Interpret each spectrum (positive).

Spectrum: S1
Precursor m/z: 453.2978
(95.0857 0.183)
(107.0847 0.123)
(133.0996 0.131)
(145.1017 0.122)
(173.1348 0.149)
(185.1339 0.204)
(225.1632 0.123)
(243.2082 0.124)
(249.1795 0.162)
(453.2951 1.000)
Best ion formula, uncertain: C27H42NaO4+. This ion alone may not settle the call. RT = 9.4 min

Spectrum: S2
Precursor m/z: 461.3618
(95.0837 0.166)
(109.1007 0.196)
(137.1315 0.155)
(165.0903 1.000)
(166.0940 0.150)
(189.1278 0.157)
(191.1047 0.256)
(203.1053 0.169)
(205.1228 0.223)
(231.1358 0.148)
Best ion formula, uncertain: C29H49O4+. Likely class: Prenol lipids. RT = 9.5 min.
Ranked candidates for C29H48O4 [M+H]+: 0.31 13'-carboxy-alpha-tocopherol, Cc1c(C)c2c(c(C)c1O)CCC(C)(CCCC(C)CCCC(C)CCCC(C)C(=O)O)O2 | 0.69 other
Peak assignments: m/z 109.1007 C8H13+ | m/z 137.1315 C10H17+ | m/z 165.0903 C10H13O2+ | m/z 189.1278 C13H17O+ | m/z 191.1047 C12H15O2+ | m/z 203.1053 C13H15O2+ | m/z 205.1228 C13H17O2+ | m/z 231.1358 C15H19O2+

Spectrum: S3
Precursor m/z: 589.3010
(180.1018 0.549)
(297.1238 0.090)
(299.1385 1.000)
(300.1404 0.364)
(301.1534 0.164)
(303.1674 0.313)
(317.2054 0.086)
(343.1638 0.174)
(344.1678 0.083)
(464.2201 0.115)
Tentatively C=CC1=C(C)C(Cc2[nH]c(Cc3[nH]c(C=C4NC(=O)C(C)=C4CC)c(C)c3CCC(=O)O)c(CCC(=O)O)c2C)NC1=O or a related isomer (C33H40N4O6, [M+H]+). Likely class: Tetrapyrroles and derivatives. RT = 9.5 min.
Peak assignments: m/z 180.1018 C10H14NO2+ | m/z 297.1238 C17H17N2O3+ | m/z 299.1385 C17H19N2O3+ | m/z 301.1534 C17H21N2O3+ | m/z 317.2054 C15H29N2O5+ | m/z 343.1638 C19H23N2O4+ | m/z 464.2201 C31H30NO3+

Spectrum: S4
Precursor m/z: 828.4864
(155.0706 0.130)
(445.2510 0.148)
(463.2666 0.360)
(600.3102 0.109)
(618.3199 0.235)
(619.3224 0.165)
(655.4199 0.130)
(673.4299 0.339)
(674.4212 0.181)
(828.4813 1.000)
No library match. No formula scored well. By mass alone: 155.0706 C8H11O3+. RT = 9.6 min

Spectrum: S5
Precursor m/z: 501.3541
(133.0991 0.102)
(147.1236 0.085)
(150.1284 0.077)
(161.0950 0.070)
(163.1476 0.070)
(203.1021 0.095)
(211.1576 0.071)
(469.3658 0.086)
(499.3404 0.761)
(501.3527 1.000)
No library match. No formula scored well. By mass alone: 163.1476 C12H19+, 150.1284 C10H16N+, 147.1236 C5H15N4O+. RT = 9.9 min

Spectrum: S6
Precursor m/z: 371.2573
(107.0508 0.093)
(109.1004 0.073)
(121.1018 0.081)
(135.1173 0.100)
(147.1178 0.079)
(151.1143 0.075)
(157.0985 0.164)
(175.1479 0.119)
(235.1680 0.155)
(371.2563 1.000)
The ion is C24H35O3+. RT = 9.9 min

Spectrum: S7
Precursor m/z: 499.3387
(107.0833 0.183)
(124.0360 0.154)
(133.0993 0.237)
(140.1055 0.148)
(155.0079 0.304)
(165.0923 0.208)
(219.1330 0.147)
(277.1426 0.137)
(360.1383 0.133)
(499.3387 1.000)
Best ion formula, uncertain: C29H48NaO5+. This scan alone may not settle the call. RT = 10.1 min

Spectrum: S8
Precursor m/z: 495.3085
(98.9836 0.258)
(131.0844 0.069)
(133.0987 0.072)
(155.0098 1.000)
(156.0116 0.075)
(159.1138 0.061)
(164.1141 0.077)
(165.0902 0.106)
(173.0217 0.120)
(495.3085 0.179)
Tentatively the lipid LPG O-18:2 (C24H47O8P, [M+H]+). RT = 10.1 min.
Peak assignments: m/z 98.9836 H4O4P+ | m/z 131.0844 C10H11+ | m/z 155.0098 C3H8O5P+ | m/z 165.0902 C10H13O2+ | m/z 495.3085 C24H48O8P+ (precursor)

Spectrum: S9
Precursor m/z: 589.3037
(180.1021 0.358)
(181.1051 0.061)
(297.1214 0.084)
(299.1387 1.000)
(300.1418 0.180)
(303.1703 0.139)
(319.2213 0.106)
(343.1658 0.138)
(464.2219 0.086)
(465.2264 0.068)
Tentatively C=CC1=C(C)C(Cc2[nH]c(Cc3[nH]c(C=C4NC(=O)C(C)=C4CC)c(C)c3CCC(=O)O)c(CCC(=O)O)c2C)NC1=O or a related isomer (C33H40N4O6, [M+H]+). Likely class: Tetrapyrroles and derivatives. RT = 10.1 min.
Peak assignments: m/z 180.1021 C10H14NO2+ | m/z 297.1214 C17H17N2O3+ | m/z 299.1387 C17H19N2O3+ | m/z 303.1703 C17H23N2O3+ | m/z 319.2213 C15H31N2O5+ | m/z 464.2219 C31H30NO3+ | m/z 465.2264 C28H33O6+

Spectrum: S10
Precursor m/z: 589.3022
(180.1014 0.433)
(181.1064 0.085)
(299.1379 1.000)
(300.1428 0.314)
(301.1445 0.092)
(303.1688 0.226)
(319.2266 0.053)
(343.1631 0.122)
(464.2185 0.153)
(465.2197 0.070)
Tentatively C=CC1=C(C)C(Cc2[nH]c(Cc3[nH]c(C=C4NC(=O)C(C)=C4CC)c(C)c3CCC(=O)O)c(CCC(=O)O)c2C)NC1=O or a related isomer (C33H40N4O6, [M+H]+). Likely class: Tetrapyrroles and derivatives. RT = 10.1 min.
Peak assignments: m/z 180.1014 C10H14NO2+ | m/z 299.1379 C17H19N2O3+ | m/z 303.1688 C17H23N2O3+ | m/z 319.2266 C20H31O3+ | m/z 343.1631 C19H23N2O4+

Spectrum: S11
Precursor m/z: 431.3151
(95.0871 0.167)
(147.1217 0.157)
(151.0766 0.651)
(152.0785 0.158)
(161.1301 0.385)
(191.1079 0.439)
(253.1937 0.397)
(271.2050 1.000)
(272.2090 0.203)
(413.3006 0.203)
The ion is C27H43O4+. This scan alone may not settle the call. RT = 10.2 min

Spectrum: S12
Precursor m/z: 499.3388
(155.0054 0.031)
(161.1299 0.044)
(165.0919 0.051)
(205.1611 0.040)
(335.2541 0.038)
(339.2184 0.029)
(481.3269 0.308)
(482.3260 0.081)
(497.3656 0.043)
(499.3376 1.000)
Best ion formula, uncertain: C29H48NaO5+. This scan alone may not settle the call. RT = 10.3 min.
Peak assignments: m/z 335.2541 C19H36NaO3+ | m/z 481.3269 C29H46NaO4+ (loss of H2O) | m/z 499.3376 C29H48NaO5+ (precursor)

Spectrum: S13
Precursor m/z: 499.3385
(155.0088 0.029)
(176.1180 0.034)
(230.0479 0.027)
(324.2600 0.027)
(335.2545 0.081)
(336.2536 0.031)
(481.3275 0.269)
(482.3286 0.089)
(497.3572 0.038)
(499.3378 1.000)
Best ion formula, uncertain: C29H48NaO5+. RT = 10.3 min.
Peak assignments: m/z 176.1180 C12H16O+• | m/z 335.2545 C19H36NaO3+ | m/z 481.3275 C29H46NaO4+ (loss of H2O) | m/z 499.3378 C29H48NaO5+ (precursor)

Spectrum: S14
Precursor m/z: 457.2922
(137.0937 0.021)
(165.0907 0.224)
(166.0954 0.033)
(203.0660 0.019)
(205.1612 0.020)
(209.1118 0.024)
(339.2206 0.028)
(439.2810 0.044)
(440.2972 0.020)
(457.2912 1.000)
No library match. No formula scored well. Mass differences fit H2O to 439.2810. RT = 10.4 min

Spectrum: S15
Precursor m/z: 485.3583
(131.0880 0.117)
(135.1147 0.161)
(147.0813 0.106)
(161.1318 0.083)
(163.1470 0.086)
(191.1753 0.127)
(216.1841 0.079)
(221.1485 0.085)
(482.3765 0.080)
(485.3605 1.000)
Best ion formula, uncertain: C31H49O4+. This scan alone may not settle the call. RT = 10.4 min

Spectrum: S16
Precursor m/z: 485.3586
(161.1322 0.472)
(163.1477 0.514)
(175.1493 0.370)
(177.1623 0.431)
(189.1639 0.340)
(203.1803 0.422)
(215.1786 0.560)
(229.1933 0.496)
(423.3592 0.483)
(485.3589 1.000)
Best ion formula, uncertain: C31H49O4+. This scan alone may not settle the call. RT = 10.4 min.
Peak assignments: m/z 161.1322 C12H17+ | m/z 163.1477 C12H19+ | m/z 177.1623 C13H21+ | m/z 189.1639 C14H21+ | m/z 215.1786 C16H23+ | m/z 229.1933 C17H25+ | m/z 423.3592 C30H47O+ (loss of CH2O3) | m/z 485.3589 C31H49O4+ (precursor)

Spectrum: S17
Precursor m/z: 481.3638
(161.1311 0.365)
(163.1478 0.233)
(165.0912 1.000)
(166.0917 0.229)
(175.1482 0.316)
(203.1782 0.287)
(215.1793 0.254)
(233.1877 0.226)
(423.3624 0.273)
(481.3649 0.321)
C30H50NaO3+; most likely C30H50O3 as [M+Na]+. No structure assigned. This scan alone may not settle the call. RT = 10.5 min.
Peak assignments: m/z 161.1311 C12H17+ | m/z 163.1478 C12H19+ | m/z 165.0912 C10H13O2+ | m/z 175.1482 C13H19+ | m/z 203.1782 C15H23+ | m/z 215.1793 C16H23+ | m/z 423.3624 C30H47O+ (loss of H3NaO2) | m/z 481.3649 C30H50NaO3+ (precursor)

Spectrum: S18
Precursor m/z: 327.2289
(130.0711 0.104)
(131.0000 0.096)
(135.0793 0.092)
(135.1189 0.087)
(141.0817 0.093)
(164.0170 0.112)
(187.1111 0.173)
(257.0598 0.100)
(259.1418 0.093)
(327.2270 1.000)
Best ion formula, uncertain: C20H32NaO2+. This scan alone may not settle the call. RT = 10.6 min

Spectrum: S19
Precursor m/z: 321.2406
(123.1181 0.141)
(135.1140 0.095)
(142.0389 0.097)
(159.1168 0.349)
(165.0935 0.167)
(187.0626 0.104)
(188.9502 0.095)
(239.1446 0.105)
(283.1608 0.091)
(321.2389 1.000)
Best ion formula, uncertain: C20H33O3+. This scan alone may not settle the call. RT = 10.6 min

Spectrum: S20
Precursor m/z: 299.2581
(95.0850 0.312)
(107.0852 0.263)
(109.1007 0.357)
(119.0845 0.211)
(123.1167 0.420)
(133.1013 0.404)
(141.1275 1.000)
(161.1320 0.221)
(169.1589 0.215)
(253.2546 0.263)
Best ion formula, uncertain: C18H35O3+. Likely class: Fatty Acyls. RT = 10.6 min.
Peak assignments: m/z 95.0850 C7H11+ | m/z 107.0852 C8H11+ | m/z 109.1007 C8H13+ | m/z 119.0845 C9H11+ | m/z 123.1167 C9H15+ | m/z 133.1013 C10H13+ | m/z 141.1275 C9H17O+ | m/z 161.1320 C12H17+ | m/z 169.1589 C11H21O+

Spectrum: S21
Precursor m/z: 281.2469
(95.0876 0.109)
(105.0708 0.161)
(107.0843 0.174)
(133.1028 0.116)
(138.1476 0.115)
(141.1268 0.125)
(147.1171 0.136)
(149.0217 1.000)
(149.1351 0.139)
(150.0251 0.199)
Best ion formula, uncertain: C18H33O2+. Some main peaks are unassigned, so the spectrum may be mixed. RT = 10.6 min

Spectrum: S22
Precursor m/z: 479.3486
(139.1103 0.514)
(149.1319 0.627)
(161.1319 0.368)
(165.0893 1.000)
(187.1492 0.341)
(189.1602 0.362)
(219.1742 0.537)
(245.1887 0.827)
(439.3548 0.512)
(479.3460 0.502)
Best ion formula, uncertain: C30H48NaO3+. This ion alone may not settle the call. RT = 10.8 min.
Peak assignments: m/z 139.1103 C9H15O+ | m/z 149.1319 C11H17+ | m/z 161.1319 C12H17+ | m/z 219.1742 C15H23O+ | m/z 245.1887 C17H25O+ | m/z 479.3460 C30H48NaO3+ (precursor)

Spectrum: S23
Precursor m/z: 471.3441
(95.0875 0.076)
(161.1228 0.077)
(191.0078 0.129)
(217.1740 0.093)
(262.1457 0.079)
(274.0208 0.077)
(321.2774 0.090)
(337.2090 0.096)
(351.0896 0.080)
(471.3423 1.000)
Best ion formula, uncertain: C30H47O4+. This scan alone may not settle the call. RT = 10.8 min

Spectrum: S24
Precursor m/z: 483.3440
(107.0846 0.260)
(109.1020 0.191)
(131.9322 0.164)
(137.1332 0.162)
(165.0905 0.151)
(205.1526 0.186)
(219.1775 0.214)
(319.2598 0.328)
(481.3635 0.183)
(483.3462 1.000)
Best ion formula, uncertain: C29H48NaO4+. RT = 10.9 min

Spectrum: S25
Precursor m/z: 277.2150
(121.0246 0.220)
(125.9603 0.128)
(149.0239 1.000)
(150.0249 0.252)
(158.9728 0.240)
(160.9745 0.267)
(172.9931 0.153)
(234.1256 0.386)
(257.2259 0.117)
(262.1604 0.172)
Best ion formula, uncertain: C18H29O2+. This scan alone may not settle the call. Some main peaks are unassigned, so the spectrum may be mixed. RT = 11.0 min

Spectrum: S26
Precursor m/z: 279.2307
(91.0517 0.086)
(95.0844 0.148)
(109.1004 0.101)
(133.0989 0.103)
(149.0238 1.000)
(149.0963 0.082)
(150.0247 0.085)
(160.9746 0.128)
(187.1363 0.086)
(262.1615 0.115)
The ion is C18H31O2+. This scan alone may not settle the call. Some main peaks are unassigned, so the spectrum may be mixed. RT = 11.1 min

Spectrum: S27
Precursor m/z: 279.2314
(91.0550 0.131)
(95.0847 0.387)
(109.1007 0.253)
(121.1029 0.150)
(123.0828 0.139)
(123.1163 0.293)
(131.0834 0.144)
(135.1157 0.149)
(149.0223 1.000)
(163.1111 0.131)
The ion is C18H31O2+. Some main peaks are unassigned, so the spectrum may be mixed. RT = 11.1 min

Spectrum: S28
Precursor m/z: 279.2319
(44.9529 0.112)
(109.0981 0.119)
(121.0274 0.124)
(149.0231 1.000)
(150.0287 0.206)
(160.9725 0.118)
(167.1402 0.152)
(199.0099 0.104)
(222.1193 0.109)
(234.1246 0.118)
Best ion formula, uncertain: C18H31O2+. This scan alone may not settle the call. Some main peaks are unassigned, so the spectrum may be mixed. RT = 11.7 min

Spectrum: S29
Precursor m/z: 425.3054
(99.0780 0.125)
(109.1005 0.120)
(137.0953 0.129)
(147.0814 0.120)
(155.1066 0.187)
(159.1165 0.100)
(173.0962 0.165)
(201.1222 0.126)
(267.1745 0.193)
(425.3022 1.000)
Best ion formula, uncertain: C28H41O3+. RT = 11.7 min

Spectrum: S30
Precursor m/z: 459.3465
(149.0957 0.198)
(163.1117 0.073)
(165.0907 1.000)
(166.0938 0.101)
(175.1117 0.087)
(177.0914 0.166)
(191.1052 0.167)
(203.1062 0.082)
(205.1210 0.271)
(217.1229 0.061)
C29H47O4+; most likely C29H46O4 as [M+H]+. No structure assigned. Likely class: Prenol lipids. RT = 11.8 min.
Ranked candidates for C29H46O4 [M+H]+: 0.14 CC(=CCCC(C)CCCC(C)CCCC1(C)CCc2c(C)c(O)c(C)c(C)c2O1)C(=O)O (in silico) | 0.10 Cc1c(C)c2c(c(C=O)c1O)CCC(C)(C(=O)CCC(C)CCCC(C)CCCC(C)C)O2 | 0.76 other
Peak assignments: m/z 149.0957 C10H13O+ | m/z 163.1117 C11H15O+ | m/z 165.0907 C10H13O2+ | m/z 175.1117 C12H15O+ | m/z 177.0914 C11H13O2+ | m/z 191.1052 C12H15O2+ | m/z 203.1062 C13H15O2+ | m/z 205.1210 C13H17O2+ | m/z 217.1229 C14H17O2+

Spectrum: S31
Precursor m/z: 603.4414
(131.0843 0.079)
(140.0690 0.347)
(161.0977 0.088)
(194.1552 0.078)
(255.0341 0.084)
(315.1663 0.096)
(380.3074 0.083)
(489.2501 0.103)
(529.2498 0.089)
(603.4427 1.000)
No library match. No formula scored well. RT = 12.2 min

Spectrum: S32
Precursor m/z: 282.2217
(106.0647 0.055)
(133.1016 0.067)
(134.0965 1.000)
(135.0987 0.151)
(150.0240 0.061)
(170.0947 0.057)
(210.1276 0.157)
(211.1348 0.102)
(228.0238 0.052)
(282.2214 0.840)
[M+H]+ of C20H27N; best candidate, uncertain: DBDPA, CC(C)(C)c1ccc(Nc2ccc(C(C)(C)C)cc2)cc1. Likely class: Benzene and substituted derivatives. RT = 12.2 min.
Ranked candidates for C20H27N [M+H]+: 0.51 DBDPA, CC(C)(C)c1ccc(Nc2ccc(C(C)(C)C)cc2)cc1 | 0.15 N-phenyl-4-(2,4,4-trimethylpentan-2-yl)aniline, CC(C)(C)CC(C)(C)c1ccc(Nc2ccccc2)cc1 | 0.34 other
Peak assignments: m/z 106.0647 C7H8N+ | m/z 133.1016 C10H13+ | m/z 134.0965 C9H12N+ | m/z 170.0947 C12H12N+ | m/z 210.1276 C15H16N+ (loss of C5H12) | m/z 211.1348 C15H17N+• | m/z 282.2214 C20H28N+ (precursor)

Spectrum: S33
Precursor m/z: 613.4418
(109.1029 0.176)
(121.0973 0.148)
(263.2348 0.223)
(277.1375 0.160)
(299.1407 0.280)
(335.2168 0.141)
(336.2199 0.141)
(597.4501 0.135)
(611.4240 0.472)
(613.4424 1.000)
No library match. Formula candidates: C33H61N2O8+, score 0.35. RT = 12.6 min

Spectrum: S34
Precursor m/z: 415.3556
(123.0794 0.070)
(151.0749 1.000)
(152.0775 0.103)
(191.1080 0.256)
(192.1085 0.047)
Best ion formula, uncertain: C28H47O2+. This scan alone may not settle the call. RT = 12.7 min.
Ranked candidates for C28H46O2 [M+H]+: 0.12 CC(C)=CCCC(C)CCCC(C)CCCC1(C)CCc2cc(O)c(C)c(C)c2O1 | 0.07 CC(C)=CCCC(C)CCCC(C)CCCC1(C)CCc2c(C)c(O)cc(C)c2O1 | 0.06 CC(=CCCC(C)CCCC1(C)CCc2c(C)c(O)cc(C)c2O1)CCCC(C)C | 0.06 CC(=CCCC(C)CCCC1(C)CCc2cc(O)c(C)c(C)c2O1)CCCC(C)C | 0.04 CC(=CCCC1(C)CCc2cc(O)c(C)c(C)c2O1)CCCC(C)CCCC(C)C | 0.65 other
Peak assignments: m/z 123.0794 C8H11O+ | m/z 151.0749 C9H11O2+

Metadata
Listed for the study as a whole: Homo sapiens, Rattus norvegicus
Instrument: maXis
Preparation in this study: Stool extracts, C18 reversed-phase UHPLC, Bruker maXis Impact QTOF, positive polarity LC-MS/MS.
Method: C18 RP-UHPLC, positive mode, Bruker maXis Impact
Material: stool
Dataset: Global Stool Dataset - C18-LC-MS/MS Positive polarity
